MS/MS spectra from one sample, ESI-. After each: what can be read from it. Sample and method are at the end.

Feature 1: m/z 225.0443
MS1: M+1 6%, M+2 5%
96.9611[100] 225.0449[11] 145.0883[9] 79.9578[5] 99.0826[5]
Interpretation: Likely inorganic or metal-containing ion. Observed at 102 s. CE 53.

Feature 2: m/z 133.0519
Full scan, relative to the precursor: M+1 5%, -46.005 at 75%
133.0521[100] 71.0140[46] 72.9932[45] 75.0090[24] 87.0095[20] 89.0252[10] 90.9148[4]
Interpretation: Neutral losses: C2H6O to 87.0095. Observed at 104 s. CE 53.

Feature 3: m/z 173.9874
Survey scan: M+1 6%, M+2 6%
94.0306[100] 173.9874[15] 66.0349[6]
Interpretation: Ion C5H4NO4S-, likely [M-H]- of C5H5NO4S; structure open. Observed at 105 s. CE 53.
Peaks:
m/z 66.0349 C4H4N-
m/z 94.0306 C5H4NO- (SO3 lost)
m/z 173.9874 precursor
Ranked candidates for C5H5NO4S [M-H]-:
furan-2-ylmethylidenesulfamic acid, O=S(=O)(O)N=Cc1ccco1: 0.07
2-oxopyridine-1-sulfonic acid, O=c1ccccn1S(=O)(=O)O: 0.05
something else: 0.88

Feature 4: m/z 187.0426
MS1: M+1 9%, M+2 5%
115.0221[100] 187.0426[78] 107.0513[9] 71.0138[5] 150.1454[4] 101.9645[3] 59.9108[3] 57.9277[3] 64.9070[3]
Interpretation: Formula candidates: C8H11O3S- (score 0.70, explains 51%). If right, neutral C8H12O3S, [M-H]-. Assuming C8H11O3S-: peaks explained: 115.0221 C5H7OS-, 107.0513 C7H7O-, 71.0138 C3H3O2-. Observed at 105 s. CE 53.

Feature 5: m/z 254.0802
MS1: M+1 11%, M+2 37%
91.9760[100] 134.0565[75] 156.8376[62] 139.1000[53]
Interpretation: Likely pantothenic acid, CC(C)(CO)C(O)C(=O)NCCC(=O)O (C9H17NO5, [M+Cl]-). A better scan would help confirm this. Observed at 108 s. CE 53.
Ranked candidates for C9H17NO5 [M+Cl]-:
pantothenic acid, CC(C)(CO)C(O)C(=O)NCCC(=O)O: 0.86
something else: 0.14

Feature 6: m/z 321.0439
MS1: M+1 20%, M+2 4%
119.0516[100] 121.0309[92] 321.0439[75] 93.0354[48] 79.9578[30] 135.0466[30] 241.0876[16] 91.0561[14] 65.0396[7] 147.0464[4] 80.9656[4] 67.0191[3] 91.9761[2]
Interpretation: Ion formula C15H13O6S-; adduct and structure open. Observed at 108 s. CE 53.

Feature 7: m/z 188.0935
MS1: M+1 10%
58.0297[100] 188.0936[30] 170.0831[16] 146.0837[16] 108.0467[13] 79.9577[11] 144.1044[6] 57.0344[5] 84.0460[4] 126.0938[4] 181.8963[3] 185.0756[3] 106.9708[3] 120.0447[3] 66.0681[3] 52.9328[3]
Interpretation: Ion C8H14NO4-, likely [M-H]- of C8H15NO4; structure open. Observed at 108 s. CE 53.
Peaks:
m/z 57.0344 C3H5O-
m/z 58.0297 C2H4NO-
m/z 84.0460 C4H6NO-
m/z 108.0467 C6H6NO- (C2H8O3 lost)
m/z 144.1044 C7H14NO2- (CO2 lost)
m/z 146.0837 C6H12NO3- (C2H2O lost)
m/z 170.0831 C8H12NO3- (H2O lost)
m/z 188.0936 precursor

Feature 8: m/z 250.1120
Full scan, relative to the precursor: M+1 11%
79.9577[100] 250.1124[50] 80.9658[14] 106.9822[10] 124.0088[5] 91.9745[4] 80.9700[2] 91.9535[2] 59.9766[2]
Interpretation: Reads as calcium adduct ion (CaC12H20NO2-). Observed at 111 s. CE 53.

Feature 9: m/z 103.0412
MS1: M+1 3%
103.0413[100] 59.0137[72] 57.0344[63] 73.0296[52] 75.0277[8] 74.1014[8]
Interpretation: Unknown. Observed at 114 s. CE 53.

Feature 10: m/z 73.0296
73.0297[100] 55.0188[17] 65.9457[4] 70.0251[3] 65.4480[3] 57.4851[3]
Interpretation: Ion formula probably C3H5O2-. A better scan would help confirm this. Observed at 115 s. CE 53.
Peaks:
m/z 55.0188 C3H3O- (H2O lost)
m/z 73.0297 precursor
Ranked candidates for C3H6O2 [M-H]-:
propionate, CCC(=O)O: 0.16
Hydroxyacetone, CC(=O)CO: 0.06
something else: 0.78

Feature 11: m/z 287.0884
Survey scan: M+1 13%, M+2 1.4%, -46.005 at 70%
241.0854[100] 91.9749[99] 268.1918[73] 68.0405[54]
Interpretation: Ion formula probably C11H15N2O7-. A better scan would help confirm this. Observed at 117 s. CE 53.

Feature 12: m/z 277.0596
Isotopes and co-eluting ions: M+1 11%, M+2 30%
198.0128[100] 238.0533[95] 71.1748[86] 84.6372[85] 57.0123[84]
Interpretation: Ion formula probably C7H17O9S-. A better scan would help confirm this. Much of the strong signal is not assigned to this ion. Observed at 117 s. CE 53.

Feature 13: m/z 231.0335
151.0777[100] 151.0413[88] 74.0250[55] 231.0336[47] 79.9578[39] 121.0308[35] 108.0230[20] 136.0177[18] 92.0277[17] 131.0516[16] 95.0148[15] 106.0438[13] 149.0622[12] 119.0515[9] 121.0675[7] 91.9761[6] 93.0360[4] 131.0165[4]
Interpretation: Ion formula probably C9H11O5S-. The spectrum may be mixed. Observed at 118 s. CE 53.
Peaks:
m/z 92.0277 C6H4O-•
m/z 95.0148 C5H3O2-
m/z 119.0515 C8H7O-
m/z 121.0308 C7H5O2-
m/z 131.0516 C9H7O- (H4O4S lost)
m/z 136.0177 C7H4O3-•
m/z 149.0622 C9H9O2- (H2O3S lost)
m/z 151.0413 C8H7O3- (CH4O2S lost)
m/z 151.0777 C9H11O2- (SO3 lost)
m/z 231.0336 precursor

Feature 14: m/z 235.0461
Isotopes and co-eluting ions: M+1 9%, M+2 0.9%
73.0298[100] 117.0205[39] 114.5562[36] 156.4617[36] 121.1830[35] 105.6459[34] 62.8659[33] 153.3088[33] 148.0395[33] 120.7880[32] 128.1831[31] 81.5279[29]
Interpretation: Ion formula C8H11O8-; adduct and structure open. A better scan would help confirm this. Much of the strong signal is not assigned to this ion. Observed at 121 s. CE 53.

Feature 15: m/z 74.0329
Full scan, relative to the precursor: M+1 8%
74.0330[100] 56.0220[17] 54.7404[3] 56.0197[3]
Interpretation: Ion formula probably C3H5O2-. The selected precursor is its M+1 isotope peak. Observed at 121 s. CE 53.

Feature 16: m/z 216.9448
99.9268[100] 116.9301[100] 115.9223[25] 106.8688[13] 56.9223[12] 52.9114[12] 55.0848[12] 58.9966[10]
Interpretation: Likely inorganic or metal-containing ion. Observed at 121 s. CE 53.

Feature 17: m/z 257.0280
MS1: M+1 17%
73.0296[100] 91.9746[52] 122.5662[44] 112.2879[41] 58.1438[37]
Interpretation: Ion formula C8H10NaO8-; adduct and structure open. This ion alone may not settle the call. Observed at 124 s. CE 53.
Peaks:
m/z 73.0296 C3H5O2-

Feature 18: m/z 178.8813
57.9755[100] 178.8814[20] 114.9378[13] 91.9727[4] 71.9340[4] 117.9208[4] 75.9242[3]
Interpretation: Likely inorganic or metal-containing ion. A better scan would help confirm this. Observed at 124 s. CE 53.

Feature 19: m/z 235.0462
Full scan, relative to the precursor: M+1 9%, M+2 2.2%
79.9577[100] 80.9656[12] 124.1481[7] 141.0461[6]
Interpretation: Ion formula C8H11O8-; adduct and structure open. A better scan would help confirm this. Much of the strong signal is not assigned to this ion. Observed at 124 s. CE 53.

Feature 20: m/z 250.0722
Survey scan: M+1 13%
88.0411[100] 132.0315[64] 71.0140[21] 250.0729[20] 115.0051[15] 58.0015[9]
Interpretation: Unassigned. Observed at 127 s. CE 53.

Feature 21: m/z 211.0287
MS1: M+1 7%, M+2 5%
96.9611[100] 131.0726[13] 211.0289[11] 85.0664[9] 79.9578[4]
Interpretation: Likely inorganic or metal-containing ion. Observed at 130 s. CE 53.

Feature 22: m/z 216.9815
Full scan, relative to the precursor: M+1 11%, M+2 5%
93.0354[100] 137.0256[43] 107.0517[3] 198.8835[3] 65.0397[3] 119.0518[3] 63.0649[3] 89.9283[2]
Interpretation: Ion formula probably C7H5O6S-. Observed at 130 s. CE 53.
Peaks:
m/z 93.0354 C6H5O-
m/z 137.0256 C7H5O3- (SO3 lost)
Ranked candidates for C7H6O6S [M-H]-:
4-Hydroxybenzoic acid sulfate, O=C(O)c1ccc(OS(=O)(=O)O)cc1: 0.11
3-Hydroxybenzoic acid sulfate, O=C(O)c1cccc(OS(=O)(=O)O)c1: 0.10
something else: 0.79

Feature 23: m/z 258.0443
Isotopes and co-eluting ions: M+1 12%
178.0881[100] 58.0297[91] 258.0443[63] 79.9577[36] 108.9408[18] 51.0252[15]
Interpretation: Tentatively [4-(2-acetamidoethyl)phenyl] hydrogen sulfate, CC(=O)NCCc1ccc(OS(=O)(=O)O)cc1 (C10H13NO5S, [M-H]-). A better scan would help confirm this. Observed at 137 s. CE 53.
Peaks:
m/z 58.0297 C2H4NO-
m/z 178.0881 C10H12NO2- (SO3 lost)
m/z 258.0443 precursor
Ranked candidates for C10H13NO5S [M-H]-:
[4-(2-acetamidoethyl)phenyl] hydrogen sulfate, CC(=O)NCCc1ccc(OS(=O)(=O)O)cc1: 0.69
something else: 0.31

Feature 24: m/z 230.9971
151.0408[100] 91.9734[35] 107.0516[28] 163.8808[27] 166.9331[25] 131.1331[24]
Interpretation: Ion C8H7O6S-, likely [M-H]- of C8H8O6S; structure open. A better scan would help confirm this. Observed at 137 s. CE 53.
Peaks:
m/z 107.0516 C7H7O-
m/z 151.0408 C8H7O3- (SO3 lost)

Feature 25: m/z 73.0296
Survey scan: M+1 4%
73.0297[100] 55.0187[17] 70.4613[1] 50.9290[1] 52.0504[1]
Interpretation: Ion formula probably C3H5O2-. Observed at 140 s. CE 53.
Peaks:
m/z 55.0187 C3H3O- (H2O lost)
m/z 73.0297 precursor
Ranked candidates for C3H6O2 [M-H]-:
propionate, CCC(=O)O: 0.41
Hydroxyacetone, CC(=O)CO: 0.05
something else: 0.54

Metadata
Source: Rattus norvegicus
MS platform: Thermo Q Exactive Orbitrap
Study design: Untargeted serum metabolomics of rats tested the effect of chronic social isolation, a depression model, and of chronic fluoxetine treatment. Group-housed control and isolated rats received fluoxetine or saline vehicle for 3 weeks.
Time: 3 weeks treatment
Treatment: fluoxetine
Health: control (group housed)
Dose: 15 mg/kg/day
Material: serum
Data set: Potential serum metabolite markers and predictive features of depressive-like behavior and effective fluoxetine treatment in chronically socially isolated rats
